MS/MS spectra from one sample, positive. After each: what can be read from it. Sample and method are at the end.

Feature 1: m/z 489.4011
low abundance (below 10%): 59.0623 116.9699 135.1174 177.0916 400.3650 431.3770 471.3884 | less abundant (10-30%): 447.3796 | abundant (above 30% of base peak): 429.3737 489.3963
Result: Mass differences fit H2O to 471.3884. Low-mass fragments fit 135.1174 C10H15+. RT 313 s.

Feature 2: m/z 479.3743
low abundance (below 10%): 125.0600 [C7H9O2+] | less abundant (10-30%): 153.0553 [C8H9O3+] 183.0662 [C9H11O4+] 363.3284 [C24H43O2+ (C5H8O3 lost)] 391.3635 433.3696 [C28H49O3+ (CH2O2 lost)] 437.3622 [C27H49O4+ (C2H2O lost)] | abundant (above 30% of base peak): 419.3533 [C27H47O3+ (C2H4O2 lost)] 461.3669 479.3771 [precursor]
Result: Likely formula C29H50O5 ([M+H]+, ion C29H51O5+). RT 328 s.

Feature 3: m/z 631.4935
low abundance (below 10%): 179.1438 [C12H19O+] 277.2188 351.2540 [C21H35O4+] 611.5692 | less abundant (10-30%): 337.2740 [C21H37O3+] | abundant (above 30% of base peak): 613.4834 [C39H65O5+ (H2O lost)] 631.4938 [precursor]
Result: Best ion formula, uncertain: C39H67O6+. RT 330 s.

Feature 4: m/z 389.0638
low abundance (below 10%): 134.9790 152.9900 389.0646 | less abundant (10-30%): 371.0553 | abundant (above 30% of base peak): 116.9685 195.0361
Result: The ion at 195.0361 would be the monomer if this is a proton-bound dimer. RT 468 s.

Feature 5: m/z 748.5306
low abundance (below 10%): 184.0740 [C5H15NO4P+] 203.1795 [C15H23+] 269.2266 290.2848 484.2826 [C25H43NO6P+] 730.5168 [C43H73NO6P+ (H2O lost)] | less abundant (10-30%): 607.5094 [C41H67O3+ (C2H8NO4P lost)] | abundant (above 30% of base peak): 361.2752 [C23H37O3+] 388.2622 748.5311 [precursor]
Result: A weak lead: PE O-38:7, C43H74NO7P, [M+H]+. RT 379 s.

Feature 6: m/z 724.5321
low abundance (below 10%): 339.2920 [C21H39O3+] 339.3097 361.2770 364.2625 386.2423 575.5026 [C37H67O4+ (C4H8NO3P lost)] | less abundant (10-30%): 337.2755 [C21H37O3+] 388.2626 583.5075 [C39H67O3+ (C2H8NO4P lost)] | abundant (above 30% of base peak): 724.5294 [precursor]
Result: A weak lead: PE O-36:5, C41H74NO7P, [M+H]+. RT 386 s.

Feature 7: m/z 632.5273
less abundant (10-30%): 264.2617 265.2728 | abundant (above 30% of base peak): 285.2376 287.2377 [C20H31O+] 293.2110 [C18H29O3+] 313.2765 337.2948 599.5300 615.4966 [C39H67O5+ (NH3 lost)] 632.5298 [precursor]
Result: Best ion formula, uncertain: C39H70NO5+. RT 439 s.

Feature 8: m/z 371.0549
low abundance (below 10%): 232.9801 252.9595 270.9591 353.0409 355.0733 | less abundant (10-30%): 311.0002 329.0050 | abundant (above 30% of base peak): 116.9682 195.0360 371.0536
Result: Reads as metal adduct ion. RT 468 s.

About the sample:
Organism listed for the study: Homo sapiens/Rattus norvegicus
Study design: Plasma from obese breast cancer survivors in a clinical weight loss study (low carbohydrate or low fat diet) was profiled by LC-MS, alongside rat plasma and mammary fat pad tissue from a parallel weight loss model.
Method: QTOF positive mode
Title: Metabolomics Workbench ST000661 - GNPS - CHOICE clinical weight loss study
